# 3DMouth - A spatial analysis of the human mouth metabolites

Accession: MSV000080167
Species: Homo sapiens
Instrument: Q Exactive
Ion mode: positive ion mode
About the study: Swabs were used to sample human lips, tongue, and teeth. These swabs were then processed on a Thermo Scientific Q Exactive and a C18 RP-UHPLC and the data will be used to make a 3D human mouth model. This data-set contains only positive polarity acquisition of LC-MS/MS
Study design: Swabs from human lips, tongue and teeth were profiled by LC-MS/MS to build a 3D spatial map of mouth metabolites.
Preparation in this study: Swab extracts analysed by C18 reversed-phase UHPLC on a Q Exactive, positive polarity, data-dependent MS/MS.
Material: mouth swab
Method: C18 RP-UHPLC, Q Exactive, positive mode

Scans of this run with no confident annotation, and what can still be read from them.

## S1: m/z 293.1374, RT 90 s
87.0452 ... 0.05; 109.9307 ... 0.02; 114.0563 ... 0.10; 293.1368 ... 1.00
Tentative composition C15H18N4NaO+. This ion alone may not settle the call.

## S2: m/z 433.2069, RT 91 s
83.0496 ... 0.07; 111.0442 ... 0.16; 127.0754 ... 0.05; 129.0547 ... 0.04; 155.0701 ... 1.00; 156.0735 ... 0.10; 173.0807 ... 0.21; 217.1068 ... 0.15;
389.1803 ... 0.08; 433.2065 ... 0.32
Assigned ions: 389.1803 C18H29O9+, 217.1068 C10H17O5+, 111.0442 C6H7O2+. [M+H]+ of C20H32O10; best candidate, uncertain: 1,4,7,14,17,20-hexaoxacyclohexacosane-8,13,21,26-tetrone, O=C1CCCCC(=O)OCCOCCOC(=O)CCCCC(=O)OCCOCCO1. Class: Carboxylic acids and derivatives.
Structure candidates for C20H32O10 [M+H]+, most likely first: 1,4,7,14,17,20-hexaoxacyclohexacosane-8,13,21,26-tetrone, O=C1CCCCC(=O)OCCOCCOC(=O)CCCCC(=O)OCCOCCO1 0.67 | not listed 0.33

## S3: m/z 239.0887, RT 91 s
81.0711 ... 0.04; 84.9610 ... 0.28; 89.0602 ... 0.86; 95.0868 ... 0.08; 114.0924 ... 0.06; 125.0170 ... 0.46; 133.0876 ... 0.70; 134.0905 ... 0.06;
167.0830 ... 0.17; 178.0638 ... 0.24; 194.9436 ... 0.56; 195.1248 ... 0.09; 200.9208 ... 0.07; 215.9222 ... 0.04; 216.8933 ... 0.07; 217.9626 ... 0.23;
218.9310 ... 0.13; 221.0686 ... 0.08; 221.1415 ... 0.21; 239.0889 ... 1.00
Tentative composition C10H16NaO5+. This ion alone may not settle the call. Some main peaks are unassigned, so the spectrum may be mixed.

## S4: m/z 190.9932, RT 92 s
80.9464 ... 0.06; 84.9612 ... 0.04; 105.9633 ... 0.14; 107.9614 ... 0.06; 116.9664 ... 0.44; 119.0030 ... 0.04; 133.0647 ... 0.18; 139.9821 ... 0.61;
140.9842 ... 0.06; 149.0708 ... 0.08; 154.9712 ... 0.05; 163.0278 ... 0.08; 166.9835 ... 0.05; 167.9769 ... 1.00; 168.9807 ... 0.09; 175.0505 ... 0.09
Reads as inorganic or metal-containing ion.

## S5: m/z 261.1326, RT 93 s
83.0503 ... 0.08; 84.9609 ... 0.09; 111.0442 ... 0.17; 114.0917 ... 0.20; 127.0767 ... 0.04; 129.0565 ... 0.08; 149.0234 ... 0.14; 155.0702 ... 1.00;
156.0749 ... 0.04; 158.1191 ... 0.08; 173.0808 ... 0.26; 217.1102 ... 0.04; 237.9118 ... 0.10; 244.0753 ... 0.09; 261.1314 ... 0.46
Reads as magnesium adduct ion (MgC12H19N3O2+).

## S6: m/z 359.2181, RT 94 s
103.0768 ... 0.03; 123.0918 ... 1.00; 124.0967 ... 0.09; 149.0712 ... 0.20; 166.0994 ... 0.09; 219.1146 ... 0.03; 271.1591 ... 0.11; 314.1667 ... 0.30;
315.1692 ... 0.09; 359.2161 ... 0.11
Assigned ions: 149.0712 C8H9N2O+, 123.0918 C7H11N2+. Tentative composition C18H27N6O2+.

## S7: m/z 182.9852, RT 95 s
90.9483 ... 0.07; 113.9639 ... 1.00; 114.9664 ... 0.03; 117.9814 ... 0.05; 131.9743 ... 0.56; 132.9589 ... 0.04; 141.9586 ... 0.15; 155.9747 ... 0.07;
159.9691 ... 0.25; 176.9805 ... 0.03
Reads as inorganic or metal-containing ion.

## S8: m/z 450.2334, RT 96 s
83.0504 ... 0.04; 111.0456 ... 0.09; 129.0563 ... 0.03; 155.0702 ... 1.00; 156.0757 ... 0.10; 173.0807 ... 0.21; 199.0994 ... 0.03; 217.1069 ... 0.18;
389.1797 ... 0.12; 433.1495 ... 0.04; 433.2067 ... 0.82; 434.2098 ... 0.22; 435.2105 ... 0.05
Peaks explained: 433.2067 C20H33O10+, 389.1797 C18H29O9+, 217.1069 C10H17O5+, 111.0456 C6H7O2+. [M+NH4]+ of C20H32O10, probably 1,4,7,14,17,20-hexaoxacyclohexacosane-8,13,21,26-tetrone, O=C1CCCCC(=O)OCCOCCOC(=O)CCCCC(=O)OCCOCCO1. Class: Carboxylic acids and derivatives.
Structure candidates for C20H32O10 [M+NH4]+, most likely first: 1,4,7,14,17,20-hexaoxacyclohexacosane-8,13,21,26-tetrone, O=C1CCCCC(=O)OCCOCCOC(=O)CCCCC(=O)OCCOCCO1 0.74 | not listed 0.26

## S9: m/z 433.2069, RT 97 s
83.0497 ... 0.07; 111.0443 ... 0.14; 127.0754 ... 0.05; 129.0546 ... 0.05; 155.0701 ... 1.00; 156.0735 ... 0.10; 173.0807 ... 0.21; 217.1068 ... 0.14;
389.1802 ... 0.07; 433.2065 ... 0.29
Main product ions: 389.1802 C18H29O9+, 217.1068 C10H17O5+, 129.0546 C6H9O3+, 127.0754 C7H11O2+, 111.0443 C6H7O2+, 83.0497 C5H7O+. [M+H]+ of C20H32O10; best candidate, uncertain: 1,4,7,14,17,20-hexaoxacyclohexacosane-8,13,21,26-tetrone, O=C1CCCCC(=O)OCCOCCOC(=O)CCCCC(=O)OCCOCCO1. Class: Carboxylic acids and derivatives.
Structure candidates for C20H32O10 [M+H]+, most likely first: 1,4,7,14,17,20-hexaoxacyclohexacosane-8,13,21,26-tetrone, O=C1CCCCC(=O)OCCOCCOC(=O)CCCCC(=O)OCCOCCO1 0.67 | not listed 0.33

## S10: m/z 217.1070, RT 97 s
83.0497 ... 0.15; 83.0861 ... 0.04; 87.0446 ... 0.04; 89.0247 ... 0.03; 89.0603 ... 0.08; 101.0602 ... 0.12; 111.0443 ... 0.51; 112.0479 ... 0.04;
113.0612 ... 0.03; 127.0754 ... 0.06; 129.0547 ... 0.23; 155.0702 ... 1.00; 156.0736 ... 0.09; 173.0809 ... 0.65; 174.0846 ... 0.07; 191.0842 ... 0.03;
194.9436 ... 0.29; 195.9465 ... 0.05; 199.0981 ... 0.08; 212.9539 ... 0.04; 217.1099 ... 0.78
Main product ions: 129.0547 C6H9O3+, 111.0443 C6H7O2+. Tentative composition C10H17O5+.

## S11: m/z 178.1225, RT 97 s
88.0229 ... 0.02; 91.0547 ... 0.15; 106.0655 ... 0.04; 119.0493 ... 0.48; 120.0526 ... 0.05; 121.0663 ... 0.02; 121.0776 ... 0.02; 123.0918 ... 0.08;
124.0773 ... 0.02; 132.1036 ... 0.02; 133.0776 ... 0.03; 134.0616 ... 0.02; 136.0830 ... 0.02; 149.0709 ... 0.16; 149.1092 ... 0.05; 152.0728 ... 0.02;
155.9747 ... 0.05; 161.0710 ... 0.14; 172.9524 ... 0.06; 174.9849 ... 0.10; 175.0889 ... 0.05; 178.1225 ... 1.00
Peaks explained: 134.0616 C8H8NO+, 119.0493 C8H7O+, 106.0655 C7H8N+, 91.0547 C7H7+. Tentative composition C11H16NO+.

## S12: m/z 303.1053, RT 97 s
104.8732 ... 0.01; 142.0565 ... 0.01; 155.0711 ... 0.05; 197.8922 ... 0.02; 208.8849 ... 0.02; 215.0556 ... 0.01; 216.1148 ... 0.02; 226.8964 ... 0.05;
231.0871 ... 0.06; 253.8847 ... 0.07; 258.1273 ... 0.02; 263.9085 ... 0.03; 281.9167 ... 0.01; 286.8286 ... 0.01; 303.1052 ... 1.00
Tentative composition C11H20NaO8+. This scan alone may not settle the call.

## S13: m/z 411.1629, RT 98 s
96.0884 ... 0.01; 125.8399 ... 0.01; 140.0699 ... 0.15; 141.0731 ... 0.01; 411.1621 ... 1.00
Ion formula C18H28NaO9+; adduct and structure open. This ion alone may not settle the call.

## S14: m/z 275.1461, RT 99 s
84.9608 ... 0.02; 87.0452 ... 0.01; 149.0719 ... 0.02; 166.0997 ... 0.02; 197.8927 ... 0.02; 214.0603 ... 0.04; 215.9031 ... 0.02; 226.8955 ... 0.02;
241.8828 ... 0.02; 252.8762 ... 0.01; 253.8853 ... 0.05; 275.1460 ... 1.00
Ion formula C11H24NaO6+; adduct and structure open. This ion alone may not settle the call.

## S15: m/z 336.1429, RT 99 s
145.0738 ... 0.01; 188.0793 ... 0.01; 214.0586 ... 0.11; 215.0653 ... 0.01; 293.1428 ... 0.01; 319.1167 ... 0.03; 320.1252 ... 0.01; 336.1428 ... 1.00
Main product ions: 319.1167 C16H16N4NaO2+, 214.0586 C9H9N3NaO2+, 188.0793 C8H11N3NaO+. Ion C16H19N5NaO2+, likely [M+Na]+ of C16H19N5O2; structure open.

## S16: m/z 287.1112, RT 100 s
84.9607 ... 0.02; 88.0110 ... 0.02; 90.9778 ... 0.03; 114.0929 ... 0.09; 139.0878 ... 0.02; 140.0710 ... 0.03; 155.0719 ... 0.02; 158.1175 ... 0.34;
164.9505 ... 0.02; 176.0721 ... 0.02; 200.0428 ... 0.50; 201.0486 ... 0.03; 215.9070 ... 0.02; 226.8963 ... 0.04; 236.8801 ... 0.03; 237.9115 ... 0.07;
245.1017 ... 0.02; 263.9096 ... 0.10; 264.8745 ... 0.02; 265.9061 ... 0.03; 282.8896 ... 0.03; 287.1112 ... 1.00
Ion C12H16N4NaO3+, likely [M+Na]+ of C12H16N4O3; structure open. This ion alone may not settle the call.

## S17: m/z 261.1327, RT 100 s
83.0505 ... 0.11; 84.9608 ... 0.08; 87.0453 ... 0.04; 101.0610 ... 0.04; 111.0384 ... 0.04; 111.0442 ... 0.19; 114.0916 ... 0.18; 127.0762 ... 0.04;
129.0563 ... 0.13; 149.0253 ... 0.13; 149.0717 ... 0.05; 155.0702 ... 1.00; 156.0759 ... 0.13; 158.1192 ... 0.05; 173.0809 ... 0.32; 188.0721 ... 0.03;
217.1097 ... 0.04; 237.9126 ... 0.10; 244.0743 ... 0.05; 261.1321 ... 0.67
Reads as magnesium adduct ion (MgC12H19N3O2+).

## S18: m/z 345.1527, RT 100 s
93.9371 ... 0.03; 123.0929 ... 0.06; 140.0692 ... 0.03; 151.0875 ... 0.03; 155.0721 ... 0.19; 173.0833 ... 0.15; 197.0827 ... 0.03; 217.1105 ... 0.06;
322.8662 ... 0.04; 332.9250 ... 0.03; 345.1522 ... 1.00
Tentative composition C14H26NaO8+. This ion alone may not settle the call.

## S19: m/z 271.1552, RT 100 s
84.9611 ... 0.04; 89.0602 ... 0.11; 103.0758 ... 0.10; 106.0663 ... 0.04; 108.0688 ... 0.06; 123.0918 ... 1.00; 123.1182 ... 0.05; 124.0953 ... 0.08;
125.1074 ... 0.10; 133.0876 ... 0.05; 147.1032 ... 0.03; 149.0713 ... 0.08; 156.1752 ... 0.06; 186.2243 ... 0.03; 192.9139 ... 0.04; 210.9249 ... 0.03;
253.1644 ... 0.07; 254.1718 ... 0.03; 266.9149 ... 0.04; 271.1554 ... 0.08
Peaks explained: 149.0713 C8H9N2O+, 125.1074 C7H13N2+, 123.1182 C9H15+, 123.0918 C7H11N2+. Ion C15H19N4O+, likely [M+H]+ of C15H18N4O; structure open. Class: Benzene and substituted derivatives.
Structure candidates for C15H18N4O [M+H]+, most likely first: 1,3-bis(5-amino-2-methylphenyl)urea, Cc1ccc(N)cc1NC(=O)Nc1cc(N)ccc1C 0.32 | 1,3-bis(3-amino-4-methylphenyl)urea, Cc1ccc(NC(=O)Nc2ccc(C)c(N)c2)cc1N 0.12 | not listed 0.56

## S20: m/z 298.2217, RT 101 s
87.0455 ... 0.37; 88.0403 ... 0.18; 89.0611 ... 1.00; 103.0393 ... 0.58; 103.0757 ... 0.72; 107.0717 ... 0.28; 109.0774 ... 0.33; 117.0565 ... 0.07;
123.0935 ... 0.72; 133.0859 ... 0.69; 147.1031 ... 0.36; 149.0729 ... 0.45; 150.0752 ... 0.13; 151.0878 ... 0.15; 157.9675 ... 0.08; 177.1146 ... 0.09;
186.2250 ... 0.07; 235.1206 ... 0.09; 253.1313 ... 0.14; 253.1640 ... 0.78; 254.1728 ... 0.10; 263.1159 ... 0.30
Ion C13H32NO6+, likely [M+NH4]+ of C13H28O6; structure open. This scan alone may not settle the call.

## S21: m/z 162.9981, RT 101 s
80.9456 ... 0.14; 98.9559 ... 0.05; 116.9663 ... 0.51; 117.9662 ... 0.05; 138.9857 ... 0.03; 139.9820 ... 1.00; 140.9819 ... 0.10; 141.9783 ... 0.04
Reads as inorganic or metal-containing ion.

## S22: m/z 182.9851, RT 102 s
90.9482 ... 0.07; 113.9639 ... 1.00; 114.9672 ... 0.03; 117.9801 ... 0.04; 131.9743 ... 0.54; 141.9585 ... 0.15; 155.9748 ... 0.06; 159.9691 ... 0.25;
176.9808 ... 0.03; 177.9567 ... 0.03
Reads as inorganic or metal-containing ion.
